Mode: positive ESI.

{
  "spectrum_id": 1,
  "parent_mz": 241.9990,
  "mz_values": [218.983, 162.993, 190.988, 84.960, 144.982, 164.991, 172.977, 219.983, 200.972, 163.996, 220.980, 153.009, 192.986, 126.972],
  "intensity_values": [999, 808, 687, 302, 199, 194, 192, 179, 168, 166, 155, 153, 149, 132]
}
Likely inorganic or metal-containing ion. RT 0.2 min.

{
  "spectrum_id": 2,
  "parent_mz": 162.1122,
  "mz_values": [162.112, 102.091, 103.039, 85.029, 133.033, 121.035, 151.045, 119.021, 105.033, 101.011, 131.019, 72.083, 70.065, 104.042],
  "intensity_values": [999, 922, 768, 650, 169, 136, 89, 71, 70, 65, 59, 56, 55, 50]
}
Ion formula C7H16NO3+; adduct and structure open. This scan alone may not settle the call. RT 0.3 min.
Peak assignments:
  m/z 162.112 C7H16NO3+ precursor
  m/z 103.039 C4H7O3+
  m/z 102.091 C5H12NO+
  m/z 85.029 C4H5O2+
  m/z 70.065 C4H8N+

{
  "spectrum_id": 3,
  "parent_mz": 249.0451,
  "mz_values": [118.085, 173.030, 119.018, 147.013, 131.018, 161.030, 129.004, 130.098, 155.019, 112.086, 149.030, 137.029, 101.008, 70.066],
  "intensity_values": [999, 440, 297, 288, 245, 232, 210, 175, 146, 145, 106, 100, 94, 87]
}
Not annotated. RT 0.3 min.

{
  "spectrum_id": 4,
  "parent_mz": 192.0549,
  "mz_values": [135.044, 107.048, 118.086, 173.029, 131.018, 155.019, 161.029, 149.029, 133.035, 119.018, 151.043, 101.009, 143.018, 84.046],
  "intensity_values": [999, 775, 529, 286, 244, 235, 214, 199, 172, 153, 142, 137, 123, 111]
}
Small ions: 118.086 C5H12NO2+, 84.046 C4H6NO+. RT 0.3 min.

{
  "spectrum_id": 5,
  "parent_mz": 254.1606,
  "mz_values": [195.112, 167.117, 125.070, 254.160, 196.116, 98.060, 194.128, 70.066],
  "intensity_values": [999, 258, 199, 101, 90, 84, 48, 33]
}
[M+H]+ of C11H19N5O2; a weak lead is Verpacamide A, NC(N)=NCCCC1NC(=O)C2CCCN2C1=O or something close to it. Class: Carboxylic acids and derivatives. RT 0.4 min.
Peak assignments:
  m/z 254.160 C11H20N5O2+ precursor
  m/z 195.112 C10H15N2O2+
  m/z 194.128 C10H16N3O+
  m/z 167.117 C9H15N2O+
  m/z 125.070 C6H9N2O+
  m/z 98.060 C5H8NO+
Chance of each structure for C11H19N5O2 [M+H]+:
  0.59 Verpacamide A, NC(N)=NCCCC1NC(=O)C2CCCN2C1=O
  0.41 something else

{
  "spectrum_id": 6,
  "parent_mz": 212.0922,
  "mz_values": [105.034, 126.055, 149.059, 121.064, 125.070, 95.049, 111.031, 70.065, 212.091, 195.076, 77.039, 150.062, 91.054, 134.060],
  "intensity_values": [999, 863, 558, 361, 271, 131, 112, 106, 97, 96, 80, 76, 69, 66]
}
Ion formula C10H14NO4+; adduct and structure open. This scan alone may not settle the call. RT 0.4 min.
Peak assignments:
  m/z 212.091 C10H14NO4+ precursor
  m/z 149.059 C9H9O2+
  m/z 134.060 C8H8NO+
  m/z 126.055 C6H8NO2+
  m/z 121.064 C8H9O+
  m/z 105.034 C7H5O+
  m/z 95.049 C6H7O+
  m/z 91.054 C7H7+
  m/z 77.039 C6H5+
  m/z 70.065 C4H8N+

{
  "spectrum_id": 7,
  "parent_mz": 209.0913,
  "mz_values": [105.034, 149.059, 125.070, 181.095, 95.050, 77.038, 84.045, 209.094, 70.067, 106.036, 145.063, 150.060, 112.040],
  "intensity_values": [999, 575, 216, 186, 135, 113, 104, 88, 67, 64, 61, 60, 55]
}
Ion formula probably C10H13N2O3+. RT 0.6 min.
Peak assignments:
  m/z 181.095 C9H13N2O2+
  m/z 149.059 C9H9O2+
  m/z 125.070 C6H9N2O+
  m/z 112.040 C5H6NO2+
  m/z 105.034 C7H5O+
  m/z 95.050 C6H7O+
  m/z 84.045 C4H6NO+
  m/z 77.038 C6H5+
Chance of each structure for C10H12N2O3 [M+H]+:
  0.12 CN(CCOC(=O)c1ccccc1)N=O (in silico)
  0.88 something else

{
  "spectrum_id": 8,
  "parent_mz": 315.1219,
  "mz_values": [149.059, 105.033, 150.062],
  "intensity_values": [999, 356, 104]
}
Tentatively Diethylene glycol dibenzoate, O=C(OCCOCCOC(=O)c1ccccc1)c1ccccc1 (C18H18O5, [M+H]+). RT 0.6 min.
Peak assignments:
  m/z 149.059 C9H9O2+
  m/z 105.033 C7H5O+
Chance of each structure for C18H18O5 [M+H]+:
  0.56 Diethylene glycol dibenzoate, O=C(OCCOCCOC(=O)c1ccccc1)c1ccccc1
  0.44 something else

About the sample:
Species: Homo sapiens
Acquired on: maXis
Preparation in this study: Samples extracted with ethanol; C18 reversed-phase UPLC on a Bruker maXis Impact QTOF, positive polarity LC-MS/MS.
Method: C18 RP-UPLC maXis Impact positive mode
Material: feces
Clinical group: healthy late preterm infant
Accession: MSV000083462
